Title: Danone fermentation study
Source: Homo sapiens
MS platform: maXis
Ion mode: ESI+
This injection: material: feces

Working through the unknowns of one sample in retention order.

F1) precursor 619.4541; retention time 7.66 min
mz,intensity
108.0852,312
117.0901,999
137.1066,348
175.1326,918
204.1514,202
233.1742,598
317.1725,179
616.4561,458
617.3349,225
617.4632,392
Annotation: Low-mass fragments fit 137.1066 C8H13N2+. No confident formula. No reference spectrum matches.

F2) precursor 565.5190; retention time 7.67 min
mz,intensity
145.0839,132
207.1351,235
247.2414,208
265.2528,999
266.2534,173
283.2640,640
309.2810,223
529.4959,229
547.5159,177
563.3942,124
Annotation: The ion is C36H69O4+. This scan alone may not settle the call.

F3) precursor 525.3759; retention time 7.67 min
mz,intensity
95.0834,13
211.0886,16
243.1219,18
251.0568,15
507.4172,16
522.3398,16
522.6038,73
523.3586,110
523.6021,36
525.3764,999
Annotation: The ion is C28H54NaO7+. This scan alone may not settle the call.

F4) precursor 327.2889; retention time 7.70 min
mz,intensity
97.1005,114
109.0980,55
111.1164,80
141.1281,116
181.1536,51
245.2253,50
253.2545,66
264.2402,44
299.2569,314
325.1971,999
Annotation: Ion formula probably C20H39O3+. This scan alone may not settle the call. Some main peaks are unassigned, so the spectrum may be mixed.

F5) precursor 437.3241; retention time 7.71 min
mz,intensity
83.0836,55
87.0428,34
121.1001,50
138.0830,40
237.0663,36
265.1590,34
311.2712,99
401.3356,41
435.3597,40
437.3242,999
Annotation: Ion formula probably C26H45O5+. This scan alone may not settle the call.

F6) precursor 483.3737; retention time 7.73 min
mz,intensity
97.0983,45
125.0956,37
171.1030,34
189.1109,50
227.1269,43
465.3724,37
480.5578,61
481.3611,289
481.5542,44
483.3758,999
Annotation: Low-mass fragments fit 125.0956 C8H13O+. No confident formula. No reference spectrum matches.

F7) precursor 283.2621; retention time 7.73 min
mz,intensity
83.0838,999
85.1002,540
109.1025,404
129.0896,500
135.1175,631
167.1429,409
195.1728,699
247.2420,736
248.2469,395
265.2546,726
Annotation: The ion is C18H35O2+.

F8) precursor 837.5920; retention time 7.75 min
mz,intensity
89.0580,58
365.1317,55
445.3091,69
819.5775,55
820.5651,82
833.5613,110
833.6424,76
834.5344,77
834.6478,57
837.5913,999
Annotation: Mass differences fit NH3 to 820.5651, H2O to 819.5775. No confident formula. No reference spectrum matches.

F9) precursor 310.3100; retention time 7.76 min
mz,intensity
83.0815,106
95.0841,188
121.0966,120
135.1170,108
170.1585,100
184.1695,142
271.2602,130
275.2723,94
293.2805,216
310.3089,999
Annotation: Ion formula probably C20H40NO+.

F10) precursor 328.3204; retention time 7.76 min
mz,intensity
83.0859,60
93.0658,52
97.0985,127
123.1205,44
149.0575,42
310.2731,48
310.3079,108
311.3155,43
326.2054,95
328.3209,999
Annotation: The ion is C20H42NO2+.

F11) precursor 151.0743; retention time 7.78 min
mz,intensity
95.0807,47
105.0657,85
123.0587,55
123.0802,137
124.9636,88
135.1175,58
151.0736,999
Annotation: Ion formula probably C9H11O2+. This scan alone may not settle the call.

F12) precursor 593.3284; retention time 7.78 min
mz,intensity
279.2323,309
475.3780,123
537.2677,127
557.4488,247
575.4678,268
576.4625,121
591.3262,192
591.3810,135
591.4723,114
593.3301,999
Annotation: No confident formula. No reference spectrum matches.

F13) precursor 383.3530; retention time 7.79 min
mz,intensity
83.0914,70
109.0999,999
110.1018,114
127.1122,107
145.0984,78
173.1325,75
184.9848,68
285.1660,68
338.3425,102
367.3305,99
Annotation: The ion is C24H47O3+. This scan alone may not settle the call. Estimated probability 0.97.
Peak assignments: 173.1325: C13H17+ | 109.0999: C8H13+

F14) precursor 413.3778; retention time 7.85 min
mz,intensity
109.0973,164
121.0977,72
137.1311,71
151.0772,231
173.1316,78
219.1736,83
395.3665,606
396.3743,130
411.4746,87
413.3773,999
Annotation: Ion formula probably C29H49O+. Likely class: Steroids and steroid derivatives. Estimated probability 0.86.
Structure candidates for C29H48O [M+H]+, most likely first: 24-Methylenelophenol, C=C(CCC(C)C1CCC2C3=CCC4C(C)C(O)CCC4(C)C3CCC21C)C(C)C: 0.25 | 4,4-dimethyl-8,14-cholestadien-3beta-ol, CC(C)CCCC(C)C1CC=C2C3=C(CCC21C)C1(C)CCC(O)C(C)(C)C1CC3: 0.08 | 4,4-dimethyl-5alpha-cholesta-8,24-dien-3beta-ol, CC(C)=CCCC(C)C1CCC2C3=C(CCC21C)C1(C)CCC(O)C(C)(C)C1CC3: 0.05 | 4alpha-Methylfecosterol, C=C(CCC(C)C1CCC2C3=C(CCC21C)C1(C)CCC(O)C(C)C1CC3)C(C)C: 0.04 | CC(C)=CCCC(C)C1CCC2C3=C(CCC21C)C1(C)CC(C)(C)C(O)CC1CC3: 0.04 | something else: 0.54
Peak assignments: 413.3773: C29H49O+ (precursor) | 396.3743: C29H48+• | 395.3665: C29H47+ (H2O lost) | 219.1736: C15H23O+ | 173.1316: C13H17+ | 137.1311: C10H17+

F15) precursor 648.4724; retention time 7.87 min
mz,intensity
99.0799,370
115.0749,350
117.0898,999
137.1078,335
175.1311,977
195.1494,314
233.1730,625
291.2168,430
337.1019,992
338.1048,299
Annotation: Low-mass fragments fit 115.0749 C6H11O2+, 99.0799 C6H11O+. No confident formula. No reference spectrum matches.

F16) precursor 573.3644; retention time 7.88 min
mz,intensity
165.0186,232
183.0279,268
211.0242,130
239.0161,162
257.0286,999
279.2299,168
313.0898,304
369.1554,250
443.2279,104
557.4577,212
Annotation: No confident formula. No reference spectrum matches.

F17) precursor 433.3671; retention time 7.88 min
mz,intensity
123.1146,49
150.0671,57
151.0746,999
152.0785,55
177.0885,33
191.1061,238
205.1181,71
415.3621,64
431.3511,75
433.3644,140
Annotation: Formula candidates: C28H49O3+ 0.77. If right, neutral C28H48O3, [M+H]+. If C28H49O3+: fragments: 191.1061 C12H15O2+, 151.0746 C9H11O2+. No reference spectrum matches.

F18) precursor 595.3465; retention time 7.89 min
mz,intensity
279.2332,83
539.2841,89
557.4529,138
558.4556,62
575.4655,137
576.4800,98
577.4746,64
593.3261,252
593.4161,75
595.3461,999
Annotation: No confident formula. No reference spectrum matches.

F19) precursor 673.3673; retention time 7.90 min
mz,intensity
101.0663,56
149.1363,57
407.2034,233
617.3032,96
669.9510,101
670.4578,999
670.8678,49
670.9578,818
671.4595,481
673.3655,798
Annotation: Ion formula probably C39H54NaO8+. Another ion of the same compound would help confirm this. Some main peaks are unassigned, so the spectrum may be mixed.

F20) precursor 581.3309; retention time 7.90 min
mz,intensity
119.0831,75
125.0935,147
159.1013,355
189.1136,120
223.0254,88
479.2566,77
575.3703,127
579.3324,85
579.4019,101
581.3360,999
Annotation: Low-mass fragments fit 159.1013 C8H15O3+. No confident formula. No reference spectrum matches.

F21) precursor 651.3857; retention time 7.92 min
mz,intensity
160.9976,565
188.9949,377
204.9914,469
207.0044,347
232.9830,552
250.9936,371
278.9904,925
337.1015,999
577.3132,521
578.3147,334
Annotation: Ion formula probably C39H55O8+. This scan alone may not settle the call. Some main peaks are unassigned, so the spectrum may be mixed.

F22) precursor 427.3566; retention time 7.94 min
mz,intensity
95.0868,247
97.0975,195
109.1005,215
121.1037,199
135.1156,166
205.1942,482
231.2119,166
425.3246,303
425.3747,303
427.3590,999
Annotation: Low-mass fragments fit 135.1156 C10H15+, 109.1005 C8H13+. No confident formula. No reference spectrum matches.

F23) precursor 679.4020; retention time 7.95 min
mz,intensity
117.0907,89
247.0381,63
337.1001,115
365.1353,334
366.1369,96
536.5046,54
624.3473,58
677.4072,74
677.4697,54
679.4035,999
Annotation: Ion formula probably C37H59O11+. This scan alone may not settle the call.

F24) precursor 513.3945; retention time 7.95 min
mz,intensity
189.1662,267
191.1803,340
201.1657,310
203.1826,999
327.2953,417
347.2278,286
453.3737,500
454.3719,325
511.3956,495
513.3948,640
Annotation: No confident formula. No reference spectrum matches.

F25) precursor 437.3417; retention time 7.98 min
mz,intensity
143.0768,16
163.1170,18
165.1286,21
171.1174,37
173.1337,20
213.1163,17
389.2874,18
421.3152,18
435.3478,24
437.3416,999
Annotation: Ion formula probably C30H45O2+. This scan alone may not settle the call.

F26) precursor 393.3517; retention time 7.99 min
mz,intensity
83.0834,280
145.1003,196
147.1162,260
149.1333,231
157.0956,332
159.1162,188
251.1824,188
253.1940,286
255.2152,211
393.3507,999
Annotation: Ion formula probably C29H45+. This scan alone may not settle the call.

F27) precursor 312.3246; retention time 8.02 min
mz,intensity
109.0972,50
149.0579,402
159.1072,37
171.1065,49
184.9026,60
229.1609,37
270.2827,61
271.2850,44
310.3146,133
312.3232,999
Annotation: The ion is C20H42NO+. This scan alone may not settle the call.

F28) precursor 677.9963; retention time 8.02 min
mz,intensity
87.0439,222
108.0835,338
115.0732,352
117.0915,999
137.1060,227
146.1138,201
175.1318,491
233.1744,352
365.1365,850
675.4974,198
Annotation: Low-mass fragments fit 137.1060 C8H13N2+, 87.0439 C4H7O2+. No confident formula. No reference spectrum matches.

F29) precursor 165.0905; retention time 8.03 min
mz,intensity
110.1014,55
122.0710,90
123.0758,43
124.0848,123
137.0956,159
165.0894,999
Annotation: C10H13O2+; most likely C10H12O2 as [M+H]+. No structure assigned. Estimated probability 0.80.
Structure candidates for C10H12O2 [M+H]+, most likely first: 2-pentylidenecyclopent-4-ene-1,3-dione, CCCCC=C1C(=O)C=CC1=O: 0.25 | 4-methyl-2-(2-methylpropylidene)cyclopent-4-ene-1,3-dione, CC1=CC(=O)C(=CC(C)C)C1=O: 0.08 | 2-ethylidene-4-propan-2-ylcyclopent-4-ene-1,3-dione, CC=C1C(=O)C=C(C(C)C)C1=O: 0.04 | something else: 0.63
Peak assignments: 165.0894: C10H13O2+ (precursor) | 137.0956: C9H13O+ (CO lost) | 122.0710: C8H10O+•

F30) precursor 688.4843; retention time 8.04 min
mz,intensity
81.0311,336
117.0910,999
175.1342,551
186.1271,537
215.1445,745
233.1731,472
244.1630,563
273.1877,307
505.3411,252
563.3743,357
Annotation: Low-mass fragments fit 117.0910 C6H13O2+. No confident formula. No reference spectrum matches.

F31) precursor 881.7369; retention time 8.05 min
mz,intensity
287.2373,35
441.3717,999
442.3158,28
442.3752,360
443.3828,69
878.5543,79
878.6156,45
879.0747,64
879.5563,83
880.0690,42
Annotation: Ion formula probably C60H97O4+. This scan alone may not settle the call. Estimated probability 0.83.
Peak assignments: 441.3717: C30H49O2+

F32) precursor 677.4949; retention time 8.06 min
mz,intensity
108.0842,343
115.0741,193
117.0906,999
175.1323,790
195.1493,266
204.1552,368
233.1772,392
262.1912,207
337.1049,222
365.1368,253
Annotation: Ion formula probably C40H69O8+. This scan alone may not settle the call.

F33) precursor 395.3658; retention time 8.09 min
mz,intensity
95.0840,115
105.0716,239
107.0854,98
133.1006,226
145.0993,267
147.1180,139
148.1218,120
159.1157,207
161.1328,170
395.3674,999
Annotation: The ion is C29H47+. This scan alone may not settle the call.

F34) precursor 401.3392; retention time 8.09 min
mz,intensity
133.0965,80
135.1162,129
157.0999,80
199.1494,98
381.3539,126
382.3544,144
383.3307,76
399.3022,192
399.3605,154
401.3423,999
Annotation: Low-mass fragments fit 157.0999 C12H13+, 135.1162 C10H15+, 133.0965 C5H13N2O2+. No confident formula. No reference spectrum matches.
